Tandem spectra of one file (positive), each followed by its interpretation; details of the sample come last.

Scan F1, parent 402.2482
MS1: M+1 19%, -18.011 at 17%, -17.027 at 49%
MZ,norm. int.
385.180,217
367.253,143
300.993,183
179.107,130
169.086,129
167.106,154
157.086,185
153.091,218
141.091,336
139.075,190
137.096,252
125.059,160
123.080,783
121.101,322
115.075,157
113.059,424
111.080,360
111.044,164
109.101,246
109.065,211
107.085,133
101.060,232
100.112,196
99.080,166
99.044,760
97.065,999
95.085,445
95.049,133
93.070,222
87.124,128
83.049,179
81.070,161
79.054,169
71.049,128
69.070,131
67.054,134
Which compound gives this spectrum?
Ion formula probably C20H36NO7+. RT = 14.4 min CE 32.

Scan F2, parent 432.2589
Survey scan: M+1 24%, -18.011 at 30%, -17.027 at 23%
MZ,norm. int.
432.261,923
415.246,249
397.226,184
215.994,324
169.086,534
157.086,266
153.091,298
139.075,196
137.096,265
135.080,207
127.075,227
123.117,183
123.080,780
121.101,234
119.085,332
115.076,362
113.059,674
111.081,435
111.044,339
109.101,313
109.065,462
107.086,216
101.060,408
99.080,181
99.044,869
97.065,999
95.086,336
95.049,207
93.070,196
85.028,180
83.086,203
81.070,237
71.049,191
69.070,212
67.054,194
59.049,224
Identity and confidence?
Ion C21H38NO8+, likely [M+NH4]+ of C21H34O8; structure open. RT = 14.4 min CE 32.

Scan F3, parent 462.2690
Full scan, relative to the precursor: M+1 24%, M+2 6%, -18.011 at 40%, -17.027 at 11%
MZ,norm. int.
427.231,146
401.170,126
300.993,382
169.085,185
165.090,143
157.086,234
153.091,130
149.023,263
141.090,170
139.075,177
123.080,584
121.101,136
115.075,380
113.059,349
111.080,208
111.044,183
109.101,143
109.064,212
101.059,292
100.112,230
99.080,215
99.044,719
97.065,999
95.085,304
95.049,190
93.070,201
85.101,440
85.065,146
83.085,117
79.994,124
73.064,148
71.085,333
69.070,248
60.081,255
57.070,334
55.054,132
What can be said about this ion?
Mass differences fit H2O + NH3 to 427.231. Small ions: 85.101 C6H13+, 71.085 C5H11+, 57.070 C4H9+. Tentative formulas, best first: C22H40NO9+ (score 0.52, explains 95%). RT = 14.4 min CE 32.

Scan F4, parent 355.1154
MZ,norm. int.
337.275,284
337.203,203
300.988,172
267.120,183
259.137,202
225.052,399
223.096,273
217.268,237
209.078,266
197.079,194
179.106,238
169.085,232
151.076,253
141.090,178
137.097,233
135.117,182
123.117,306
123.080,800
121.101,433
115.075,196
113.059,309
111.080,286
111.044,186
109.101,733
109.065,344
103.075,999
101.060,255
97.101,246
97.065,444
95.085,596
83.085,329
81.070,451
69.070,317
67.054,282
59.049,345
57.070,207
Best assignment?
Small ions: 109.101 C8H13+, 95.085 C7H11+, 81.070 C6H9+. Tentative formulas, best first: C13H24O9P+ (score 0.54, explains 92%); C18H20NaO6+ (score 0.16, explains 96%). If right, neutral C13H23O9P, [M+H]+. The spectrum may be mixed. RT = 14.4 min CE 32.

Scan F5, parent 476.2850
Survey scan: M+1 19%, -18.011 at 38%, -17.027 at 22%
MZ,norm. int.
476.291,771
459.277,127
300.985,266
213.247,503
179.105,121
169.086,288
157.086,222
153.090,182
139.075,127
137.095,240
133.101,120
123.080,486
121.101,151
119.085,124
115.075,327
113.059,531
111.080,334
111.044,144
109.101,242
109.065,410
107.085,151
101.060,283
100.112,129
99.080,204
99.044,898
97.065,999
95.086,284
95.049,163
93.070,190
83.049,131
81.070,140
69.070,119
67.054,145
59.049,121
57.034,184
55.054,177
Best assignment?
Small ions: 109.101 C8H13+, 101.060 C5H9O2+, 95.086 C7H11+. Tentative formulas, best first: C23H42NO9+ (score 0.49, explains 89%). RT = 14.4 min CE 32.

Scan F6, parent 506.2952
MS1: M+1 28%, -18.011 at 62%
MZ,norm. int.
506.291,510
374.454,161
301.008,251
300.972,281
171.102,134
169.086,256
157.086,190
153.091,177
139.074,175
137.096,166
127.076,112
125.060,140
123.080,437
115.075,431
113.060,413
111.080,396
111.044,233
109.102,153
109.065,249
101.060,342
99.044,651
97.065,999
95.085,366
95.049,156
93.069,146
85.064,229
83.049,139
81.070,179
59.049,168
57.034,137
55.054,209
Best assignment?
Small ions: 115.075 C6H11O2+, 95.085 C7H11+, 55.054 C4H7+. Tentative formulas, best first: C24H44NO10+ (score 0.52, explains 91%). RT = 14.5 min CE 32.

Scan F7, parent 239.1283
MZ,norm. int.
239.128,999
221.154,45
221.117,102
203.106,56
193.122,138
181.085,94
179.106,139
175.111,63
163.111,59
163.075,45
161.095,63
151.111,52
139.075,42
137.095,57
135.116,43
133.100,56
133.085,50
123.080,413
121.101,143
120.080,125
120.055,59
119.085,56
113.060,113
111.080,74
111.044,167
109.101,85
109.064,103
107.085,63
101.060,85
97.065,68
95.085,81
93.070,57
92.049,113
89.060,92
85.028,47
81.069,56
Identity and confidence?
Mass differences fit CH2O2 to 193.122, C2H4O2 to 179.106. Tentative formulas, best first: C13H19O4+ (score 0.94, explains 90%). If right, neutral C13H18O4, [M+H]+. If C13H19O4+: fragment formulas: 179.106 C11H15O2+, 111.044 C6H7O2+. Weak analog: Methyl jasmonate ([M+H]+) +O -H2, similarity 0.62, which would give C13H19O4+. The spectrum may be mixed. RT = 14.5 min CE 32.

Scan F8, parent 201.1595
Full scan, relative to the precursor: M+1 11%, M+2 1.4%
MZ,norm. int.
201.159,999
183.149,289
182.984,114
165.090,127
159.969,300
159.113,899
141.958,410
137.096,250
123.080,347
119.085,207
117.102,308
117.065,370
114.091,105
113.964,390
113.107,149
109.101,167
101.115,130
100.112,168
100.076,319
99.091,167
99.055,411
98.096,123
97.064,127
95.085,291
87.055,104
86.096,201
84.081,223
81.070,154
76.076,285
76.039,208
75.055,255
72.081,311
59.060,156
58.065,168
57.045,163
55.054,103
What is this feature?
Mass differences fit H2O to 183.149, C3H6 to 159.113. Ion formula probably C10H21N2O2+. RT = 14.6 min CE 32.
Ranked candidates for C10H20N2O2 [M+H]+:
0.36 N'-acetyl-N,N'-di(propan-2-yl)acetohydrazide, CC(=O)N(C(C)C)N(C(C)=O)C(C)C
0.64 not listed

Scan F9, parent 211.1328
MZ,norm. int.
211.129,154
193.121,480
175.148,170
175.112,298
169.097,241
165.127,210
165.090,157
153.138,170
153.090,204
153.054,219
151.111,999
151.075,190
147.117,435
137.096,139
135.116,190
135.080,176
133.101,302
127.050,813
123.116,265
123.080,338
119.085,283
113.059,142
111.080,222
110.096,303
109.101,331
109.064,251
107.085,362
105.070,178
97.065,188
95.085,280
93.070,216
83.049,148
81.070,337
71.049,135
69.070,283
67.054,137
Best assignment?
Mass differences fit H2O to 193.121, C2H4O2 to 151.111, CH2O2 + H2O to 147.117. Ion C12H19O3+, likely [M+H]+ of C12H18O3; structure open. The spectrum may be mixed. RT = 14.6 min CE 32.

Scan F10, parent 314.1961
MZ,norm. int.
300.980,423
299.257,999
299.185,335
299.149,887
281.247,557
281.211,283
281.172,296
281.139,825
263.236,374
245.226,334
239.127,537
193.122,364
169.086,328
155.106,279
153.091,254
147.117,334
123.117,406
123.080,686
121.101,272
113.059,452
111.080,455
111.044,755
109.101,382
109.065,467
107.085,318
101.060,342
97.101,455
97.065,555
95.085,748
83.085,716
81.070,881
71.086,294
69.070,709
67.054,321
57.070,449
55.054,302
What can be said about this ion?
Ion formula probably C16H28NO5+. This spectrum alone may not be enough to confirm it. The spectrum may be mixed. RT = 14.6 min CE 32.

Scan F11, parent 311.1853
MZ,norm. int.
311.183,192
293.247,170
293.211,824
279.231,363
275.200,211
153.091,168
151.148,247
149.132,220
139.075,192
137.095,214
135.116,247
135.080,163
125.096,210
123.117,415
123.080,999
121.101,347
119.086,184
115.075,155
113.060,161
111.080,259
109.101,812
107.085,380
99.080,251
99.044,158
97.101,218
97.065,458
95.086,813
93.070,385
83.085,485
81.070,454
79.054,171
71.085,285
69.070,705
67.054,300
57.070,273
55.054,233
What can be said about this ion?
Ion formula probably C17H27O5+. This scan alone may not settle the call. The spectrum may be mixed. RT = 14.6 min CE 32.

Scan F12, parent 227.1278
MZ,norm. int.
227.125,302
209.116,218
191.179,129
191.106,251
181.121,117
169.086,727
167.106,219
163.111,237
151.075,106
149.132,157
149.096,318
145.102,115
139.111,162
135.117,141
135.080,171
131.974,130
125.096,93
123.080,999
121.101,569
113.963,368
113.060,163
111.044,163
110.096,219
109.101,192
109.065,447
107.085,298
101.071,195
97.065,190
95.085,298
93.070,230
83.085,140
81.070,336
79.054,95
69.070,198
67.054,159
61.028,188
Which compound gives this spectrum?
Mass differences fit C6H10O4 to 81.070. Assigned ions: 169.086 C9H13O3+, 109.065 C7H9O+. Ion C12H19O4+, likely [M+H]+ of C12H18O4; structure open. The spectrum may be mixed. RT = 14.6 min CE 32.

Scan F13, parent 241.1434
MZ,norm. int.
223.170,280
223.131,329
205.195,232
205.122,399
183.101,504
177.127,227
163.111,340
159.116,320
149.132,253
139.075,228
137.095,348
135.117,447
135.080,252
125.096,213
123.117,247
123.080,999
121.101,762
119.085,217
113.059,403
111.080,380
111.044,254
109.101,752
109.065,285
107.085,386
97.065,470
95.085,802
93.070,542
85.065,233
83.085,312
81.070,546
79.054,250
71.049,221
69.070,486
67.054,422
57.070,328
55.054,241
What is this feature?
Mass differences fit 2 H2O to 205.122, C5H8O4 to 109.101, C6H10O4 to 95.085. Assigned ions: 109.101 C8H13+, 95.085 C7H11+. Ion C13H21O4+, likely [M+H]+ of C13H20O4; structure open. The spectrum may be mixed. RT = 14.6 min CE 32.

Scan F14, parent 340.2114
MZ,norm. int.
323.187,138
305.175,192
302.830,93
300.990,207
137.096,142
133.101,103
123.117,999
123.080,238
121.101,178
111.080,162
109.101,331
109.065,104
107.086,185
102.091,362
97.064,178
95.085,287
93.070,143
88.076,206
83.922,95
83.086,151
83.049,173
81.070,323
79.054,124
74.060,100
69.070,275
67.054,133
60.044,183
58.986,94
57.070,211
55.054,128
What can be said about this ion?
Ion formula probably C18H30NO5+. The spectrum may be mixed. RT = 14.6 min CE 32.

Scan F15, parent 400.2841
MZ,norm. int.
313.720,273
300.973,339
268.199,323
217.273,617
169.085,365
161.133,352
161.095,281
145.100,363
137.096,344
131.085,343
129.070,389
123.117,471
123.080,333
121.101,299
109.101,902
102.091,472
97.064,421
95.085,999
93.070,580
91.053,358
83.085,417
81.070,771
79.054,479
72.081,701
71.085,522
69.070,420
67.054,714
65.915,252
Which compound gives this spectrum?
Ion formula probably C25H38NO3+. This scan alone may not settle the call. The spectrum may be mixed. RT = 14.7 min CE 32.

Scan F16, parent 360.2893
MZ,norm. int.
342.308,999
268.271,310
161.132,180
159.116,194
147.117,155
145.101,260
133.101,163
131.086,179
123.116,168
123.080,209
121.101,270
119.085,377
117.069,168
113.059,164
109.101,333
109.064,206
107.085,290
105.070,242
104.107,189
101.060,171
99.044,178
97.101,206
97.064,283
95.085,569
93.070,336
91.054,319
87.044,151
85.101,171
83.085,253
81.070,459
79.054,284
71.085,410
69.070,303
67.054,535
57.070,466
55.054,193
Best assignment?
Small ions: 95.085 C7H11+, 67.054 C5H7+, 57.070 C4H9+. The spectrum may be mixed. RT = 14.8 min CE 32.

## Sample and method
Sample origin: Mus musculus
Acquired on: Thermo Q Exactive HF hybrid Orbitrap
Sample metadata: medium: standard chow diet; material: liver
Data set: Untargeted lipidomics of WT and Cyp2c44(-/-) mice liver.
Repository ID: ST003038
